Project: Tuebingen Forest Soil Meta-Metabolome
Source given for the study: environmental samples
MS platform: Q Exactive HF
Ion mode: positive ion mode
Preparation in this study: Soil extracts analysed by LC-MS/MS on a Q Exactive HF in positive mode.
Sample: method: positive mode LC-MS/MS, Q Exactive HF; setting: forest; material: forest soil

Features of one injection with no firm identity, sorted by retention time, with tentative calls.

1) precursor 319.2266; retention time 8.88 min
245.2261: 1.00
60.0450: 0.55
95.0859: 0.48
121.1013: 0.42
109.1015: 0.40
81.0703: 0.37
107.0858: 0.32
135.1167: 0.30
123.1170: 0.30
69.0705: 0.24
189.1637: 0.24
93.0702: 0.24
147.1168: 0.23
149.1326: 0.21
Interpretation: C20H31O3+; most likely C20H30O3 as [M+H]+. No structure assigned.
Annotated peaks: 69.0705 C5H9+; 81.0703 C6H9+; 93.0702 C7H9+; 95.0859 C7H11+; 107.0858 C8H11+; 109.1015 C8H13+; 149.1326 C11H17+; 189.1637 C14H21+; 245.2261 C18H29+ loss of C2H2O3
Candidates for C20H30O3 [M+H]+, with the chance of each: 0.26 CC1(C)CCCC2(C)C1CCC1(C)OC(C(C=O)=CC=O)CC12; 0.08 Zerumin A, C=C1CCC2C(C)(C)CCCC2(C)C1CC=C(C=O)CC(=O)O; 0.66 something else

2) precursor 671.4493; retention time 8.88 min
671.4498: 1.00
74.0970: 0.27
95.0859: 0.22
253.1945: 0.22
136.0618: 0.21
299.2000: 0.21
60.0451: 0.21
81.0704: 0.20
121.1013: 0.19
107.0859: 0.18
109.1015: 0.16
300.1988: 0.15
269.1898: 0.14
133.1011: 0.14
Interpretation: Small ions: 109.1015 C8H13+, 107.0859 C8H11+, 95.0859 C7H11+, 81.0704 C6H9+. No formula scored well. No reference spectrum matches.

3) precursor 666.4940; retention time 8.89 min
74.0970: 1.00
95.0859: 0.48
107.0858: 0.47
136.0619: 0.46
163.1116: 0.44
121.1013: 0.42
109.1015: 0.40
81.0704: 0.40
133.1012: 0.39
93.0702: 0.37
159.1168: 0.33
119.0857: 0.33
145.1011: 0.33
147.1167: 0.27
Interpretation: Small ions: 163.1116 C11H15O+, 119.0857 C9H11+, 109.1015 C8H13+, 107.0858 C8H11+, 95.0859 C7H11+, 93.0702 C7H9+, 81.0704 C6H9+. No formula scored well. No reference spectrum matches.

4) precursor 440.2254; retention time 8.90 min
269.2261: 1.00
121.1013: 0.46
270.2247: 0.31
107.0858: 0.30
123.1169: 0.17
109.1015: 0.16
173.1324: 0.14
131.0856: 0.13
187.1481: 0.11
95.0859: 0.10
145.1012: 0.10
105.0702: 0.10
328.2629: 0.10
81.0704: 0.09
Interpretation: Formula candidates: C26H34NO3S+, score 0.71. Assuming C26H34NO3S+: fragment formulas: 269.2261 C20H29+, 187.1481 C14H19+, 109.1015 C8H13+, 107.0858 C8H11+, 105.0702 C8H9+, 95.0859 C7H11+, 81.0704 C6H9+. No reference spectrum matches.

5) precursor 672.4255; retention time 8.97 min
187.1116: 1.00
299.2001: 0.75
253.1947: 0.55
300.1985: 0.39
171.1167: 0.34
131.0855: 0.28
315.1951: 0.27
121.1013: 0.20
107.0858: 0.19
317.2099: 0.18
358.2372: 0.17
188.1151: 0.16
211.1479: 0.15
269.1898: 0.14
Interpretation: Small ions: 107.0858 C8H11+. No formula scored well. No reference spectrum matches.

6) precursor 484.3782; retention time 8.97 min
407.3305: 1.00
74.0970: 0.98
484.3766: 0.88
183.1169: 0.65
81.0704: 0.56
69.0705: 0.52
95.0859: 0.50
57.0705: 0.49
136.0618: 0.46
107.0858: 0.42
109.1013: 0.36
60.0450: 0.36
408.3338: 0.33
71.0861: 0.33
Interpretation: Ion formula probably C31H50NO3+.
Annotated peaks: 57.0705 C4H9+; 60.0450 C2H6NO+; 69.0705 C5H9+; 71.0861 C5H11+; 74.0970 C4H12N+; 81.0704 C6H9+; 95.0859 C7H11+; 107.0858 C8H11+; 109.1013 C8H13+; 183.1169 C14H15+; 407.3305 C29H43O+ loss of C2H7NO2; 484.3766 C31H50NO3+ (precursor)

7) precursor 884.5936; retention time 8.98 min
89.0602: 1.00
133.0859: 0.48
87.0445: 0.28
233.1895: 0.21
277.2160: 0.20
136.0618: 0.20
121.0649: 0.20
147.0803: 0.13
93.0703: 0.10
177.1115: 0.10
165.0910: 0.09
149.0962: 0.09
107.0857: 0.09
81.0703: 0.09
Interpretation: Small ions: 149.0962 C10H13O+, 147.0803 C10H11O+, 121.0649 C8H9O+, 107.0857 C8H11+, 93.0703 C7H9+, 89.0602 C4H9O2+, 87.0445 C4H7O2+, 81.0703 C6H9+. No formula scored well. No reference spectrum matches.

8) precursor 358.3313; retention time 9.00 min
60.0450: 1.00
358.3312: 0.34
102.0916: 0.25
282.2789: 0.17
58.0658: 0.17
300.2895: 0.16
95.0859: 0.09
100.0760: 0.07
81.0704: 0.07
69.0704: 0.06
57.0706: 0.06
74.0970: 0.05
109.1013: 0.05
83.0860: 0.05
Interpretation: C21H44NO3+; most likely C21H43NO3 as [M+H]+. No structure assigned.
Annotated peaks: 57.0706 C4H9+; 58.0658 C3H8N+; 60.0450 C2H6NO+; 69.0704 C5H9+; 74.0970 C4H12N+; 81.0704 C6H9+; 83.0860 C6H11+; 95.0859 C7H11+; 100.0760 C5H10NO+; 102.0916 C5H12NO+; 109.1013 C8H13+; 282.2789 C18H36NO+ loss of C3H8O2; 300.2895 C18H38NO2+ loss of C3H6O; 358.3312 C21H44NO3+ (precursor)
